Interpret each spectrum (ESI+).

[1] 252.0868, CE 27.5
abundant: 136.062 / 134.045 [C4H8NO4+ (*NC(CC(=O)O)C(=O)O)] / 91.055 [C7H7+ benzyl/tropylium] / 88.040 [C3H6NO2+]
less abundant: 234.135 / 234.076 [C12H12NO4+ loss of H2O] / 116.035 [C4H6NO3+] / 74.024 [C2H4NO2+]
low abundance: 252.090 [precursor] / 206.081 / 154.131 / 98.985 / 81.071
Annotation: Likely Phenylacetylaspartic acid, O=C(O)CC(NC(=O)Cc1ccccc1)C(=O)O (C12H13NO5, [M+H]+). Class: Carboxylic acids and derivatives. (p = 0.76).
Chance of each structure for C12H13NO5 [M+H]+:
  Phenylacetylaspartic acid, O=C(O)CC(NC(=O)Cc1ccccc1)C(=O)O (0.76)
  something else (0.24)

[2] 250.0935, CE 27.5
abundant: 136.062 [C5H6N5+]
less abundant: 250.093 [precursor] / 98.985
low abundance: 232.142 / 147.044
Annotation: Ion formula probably C10H12N5O3+. (p = 0.75).
Chance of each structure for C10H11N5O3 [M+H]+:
  Nc1ncnc2c1ncn2C1OC(CO)C2OC21 (0.20)
  2-(6-aminopurin-9-yl)-5-methylideneoxolane-3,4-diol, C=C1OC(n2cnc3c(N)ncnc32)C(O)C1O (0.07)
  Nc1ncnc2c1ncn2C1OC(CO)=CC1O (0.06)
  something else (0.67)

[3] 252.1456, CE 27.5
abundant: 252.146 [precursor] / 136.062 [C5H6N5+]
less abundant: 234.135 [C11H16N5O+ loss of H2O] / 134.045 / 98.985 / 91.055 [C7H7+] / 88.040 [C3H6NO2+] / 81.071 [C6H9+] / 74.024 [C2H4NO2+]
low abundance: 234.076 / 206.082 / 147.044 / 120.081 / 116.034
Annotation: C11H18N5O2+; most likely C11H17N5O2 as [M+H]+. No structure assigned. Class: Imidazopyrimidines. (p = 0.83).

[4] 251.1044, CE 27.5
abundant: 153.127 [C10H17O+ loss of H3PO4] / 71.050 [C4H7O+]
less abundant: 135.117 [C10H15+] / 134.045 / 123.117 [C9H15+] / 107.086 [C8H11+] / 98.985 [H4O4P+] / 93.070 [C7H9+] / 91.055 [C7H7+] / 81.071 [C6H9+]
low abundance: 251.106 [precursor] / 97.065 [C6H9O+] / 88.040 / 79.055
Annotation: Ion formula probably C10H20O5P+. (p = 0.58).

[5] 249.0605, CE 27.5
abundant: 127.039 [C6H7O3+] / 109.029 [C6H5O2+] / 99.044 [C5H7O2+] / 87.008 [C3H3O3+] / 85.029 [C4H5O2+] / 81.034 [C5H5O+] / 69.034 [C4H5O+]
less abundant: 231.050 [C9H11O7+ loss of H2O] / 203.180 / 105.070 / 97.029 [C5H5O2+] / 71.050 [C4H7O+] / 57.034 [C3H5O+] / 53.039 [C4H5+]
Annotation: [M+H-H2O]+ of C9H14O9; a weak lead is O=C(O)CC(=O)OCC1OC(O)C(O)C(O)C1O or something close to it. (p = 0.52).
Chance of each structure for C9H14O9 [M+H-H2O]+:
  O=C(O)CC(=O)OCC1OC(O)C(O)C(O)C1O (0.52)
  O=CC(O)C(O)C(O)C(O)COC(=O)CC(=O)O (0.04)
  something else (0.44)

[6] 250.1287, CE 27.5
abundant: 98.985 / 88.076 [C4H10NO+]
less abundant: 136.062 / 127.039 [C6H7O3+] / 85.029 [C4H5O2+]
low abundance: 201.007 / 147.044 [C9H7O2+] / 121.065 / 109.029 / 97.029 / 70.066 / 69.034 [C4H5O+] / 61.029 / 56.966
Annotation: C10H20NO6+; most likely C10H19NO6 as [M+H]+. No structure assigned. (p = 0.89).
Chance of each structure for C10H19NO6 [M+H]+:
  2-(hydroxymethyl)-6-morpholin-4-yloxane-3,4,5-triol, OCC1OC(N2CCOCC2)C(O)C(O)C1O (0.09)
  N-[3,4,5-trihydroxy-6-(hydroxymethyl)oxan-2-yl]butanamide, CCCC(=O)NC1OC(CO)C(O)C(O)C1O (0.03)
  something else (0.88)

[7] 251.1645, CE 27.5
abundant: 167.107 [C10H15O2+ loss of C5H8O] / 121.101 [C9H13+] / 98.985 / 93.071 [C7H9+]
less abundant: 251.163 [precursor] / 149.096 [C10H13O+] / 107.086 [C8H11+] / 105.070 [C8H9+] / 95.086 [C7H11+] / 83.050 [C5H7O+] / 81.071 [C6H9+] / 79.055 [C6H7+] / 69.071 [C5H9+] / 55.055 [C4H7+]
Annotation: C15H23O3+; most likely C15H22O3 as [M+H]+. No structure assigned. (p = 0.79).

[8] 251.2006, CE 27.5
abundant: 99.081 [C6H11O+] / 98.985 / 81.071 [C6H9+] / 71.086 [C5H11+]
less abundant: 174.992 / 135.117 [C10H15+] / 116.995 / 107.086 [C8H11+] / 105.070 [C8H9+] / 95.086 [C7H11+] / 93.070 [C7H9+] / 91.055 [C7H7+] / 79.055 [C6H7+]
low abundance: 137.096 [C9H13O+]
Annotation: Composition C16H27O2+; not identified further. (p = 1.00).

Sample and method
Source given for the study: Solidago canadensis
Instrument: Q Exactive
Project: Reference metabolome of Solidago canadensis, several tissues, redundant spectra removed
